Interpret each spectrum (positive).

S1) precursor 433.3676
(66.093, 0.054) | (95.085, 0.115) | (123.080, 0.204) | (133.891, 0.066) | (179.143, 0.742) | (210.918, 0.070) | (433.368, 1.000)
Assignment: Candidate ion formulas, none certain: C28H49O3+, score 0.77. If right, neutral C28H48O3, [M+H]+. Under C28H49O3+: fragments: 179.143 C12H19O+, 123.080 C8H11O+, 95.085 C7H11+. RT 659 s.

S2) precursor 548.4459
(56.983, 0.034) | (69.070, 0.040) [C5H9+] | (114.068, 0.038) | (311.761, 0.045) | (407.721, 0.052) | (410.814, 0.055) | (446.379, 0.638) [C32H48N+] | (474.373, 0.778) [C33H48NO+ (loss of C4H10O)] | (492.384, 0.066) [C33H50NO2+ (loss of C4H8)] | (548.446, 1.000) [precursor]
Assignment: Best ion formula, uncertain: C37H58NO2+. (p = 0.65). RT 556 s.

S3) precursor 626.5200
(57.070, 0.372) [C4H9+] | (59.050, 1.000) [C3H7O+] | (69.070, 0.052) [C5H9+] | (71.086, 0.290) [C5H11+] | (73.065, 0.100) [C4H9O+] | (83.086, 0.050) [C6H11+] | (85.101, 0.217) [C6H13+] | (87.044, 0.047) [C4H7O2+] | (89.060, 0.475) | (97.101, 0.103) [C7H13+] | (103.075, 0.981) [C5H11O2+] | (117.091, 0.104) [C6H13O2+] | (133.086, 0.173) | (147.102, 0.350) [C7H15O3+] | (177.112, 0.079) | (385.242, 0.033) | (422.418, 0.033) | (626.518, 0.066) [precursor]
Assignment: C33H72NO9+; most likely C33H68O9 as [M+NH4]+. No structure assigned. Likely class: Organooxygen compounds. (p = 0.98). RT 543 s.
Possible structures for C33H68O9 [M+NH4]+ (probability): CCCCCCCCCCCCCCCCOCCOCCOCCOCCOCCOCCOCCOCCOC: 0.30; none of these: 0.70

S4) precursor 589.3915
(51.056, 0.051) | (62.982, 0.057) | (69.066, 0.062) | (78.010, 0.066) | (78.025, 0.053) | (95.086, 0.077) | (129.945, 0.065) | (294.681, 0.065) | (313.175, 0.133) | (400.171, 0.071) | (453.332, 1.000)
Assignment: Fragments with one fitting formula: 95.086 C7H11+. RT 554 s.

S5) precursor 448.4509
(55.055, 0.062) [C4H7+] | (57.070, 0.430) [C4H9+] | (67.055, 0.086) [C5H7+] | (69.070, 0.093) [C5H9+] | (70.961, 0.033) | (72.081, 0.044) [C4H10N+] | (74.097, 1.000) [C4H12N+] | (81.070, 0.116) [C6H9+] | (83.086, 0.083) [C6H11+] | (95.086, 0.103) [C7H11+] | (109.101, 0.088) [C8H13+] | (119.085, 0.046) [C9H11+] | (121.101, 0.042) [C9H13+] | (133.102, 0.082) [C10H13+] | (142.123, 0.058) [C8H16NO+] | (156.138, 0.053) [C9H18NO+] | (396.221, 0.049) | (448.451, 0.650) [precursor]
Assignment: Best ion formula, uncertain: C30H58NO+. (p = 0.62). RT 623 s.
Possible structures for C30H57NO [M+H]+ (probability): N-dodecyloctadeca-9,12-dienamide, CCCCCC=CCC=CCCCCCCCC(=O)NCCCCCCCCCCCC: 0.29; none of these: 0.71

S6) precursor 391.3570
(55.055, 0.069) [C4H7+] | (57.070, 0.201) [C4H9+] | (67.055, 0.435) [C5H7+] | (69.070, 0.210) [C5H9+] | (71.086, 0.204) [C5H11+] | (79.055, 0.121) [C6H7+] | (81.070, 0.674) [C6H9+] | (83.086, 0.237) [C6H11+] | (93.070, 0.230) [C7H9+] | (95.086, 0.560) [C7H11+] | (97.101, 0.197) [C7H13+] | (105.070, 0.050) [C8H9+] | (107.086, 0.253) [C8H11+] | (109.101, 0.251) [C8H13+] | (111.117, 0.077) [C8H15+] | (119.085, 0.077) [C9H11+] | (121.101, 0.414) [C9H13+] | (123.117, 0.167) [C9H15+] | (131.085, 0.145) [C10H11+] | (133.101, 0.062) [C10H13+] | (135.080, 0.069) [C9H11O+] | (135.117, 0.206) [C10H15+] | (137.132, 0.048) [C10H17+] | (145.101, 0.134) [C11H13+] | (149.023, 1.000) | (149.096, 0.190) [C10H13O+] | (149.132, 0.048) [C11H17+] | (159.116, 0.051) [C12H15+] | (163.112, 0.154) [C11H15O+] | (167.034, 0.073) | (167.106, 0.074) [C10H15O2+] | (173.133, 0.046) [C13H17+] | (181.123, 0.125) [C11H17O2+] | (355.335, 0.060) | (373.345, 0.076) | (391.356, 0.219) [precursor]
Assignment: Composition C26H47O2+; not identified further. Likely class: Fatty Acyls. (p = 0.98). RT 544 s.

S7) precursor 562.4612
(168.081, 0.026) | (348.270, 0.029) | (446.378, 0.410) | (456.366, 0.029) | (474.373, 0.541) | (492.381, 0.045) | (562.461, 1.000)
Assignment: Candidate ion formulas, none certain: C38H60NO2+, score 0.72. If right, neutral C38H59NO2, [M+H]+. Under C38H60NO2+: fragment formulas: 474.373 C33H48NO+, 446.378 C32H48N+, 168.081 C12H10N+. RT 562 s.

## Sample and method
Source given for the study: environmental samples
Instrument: Q Exactive
Method: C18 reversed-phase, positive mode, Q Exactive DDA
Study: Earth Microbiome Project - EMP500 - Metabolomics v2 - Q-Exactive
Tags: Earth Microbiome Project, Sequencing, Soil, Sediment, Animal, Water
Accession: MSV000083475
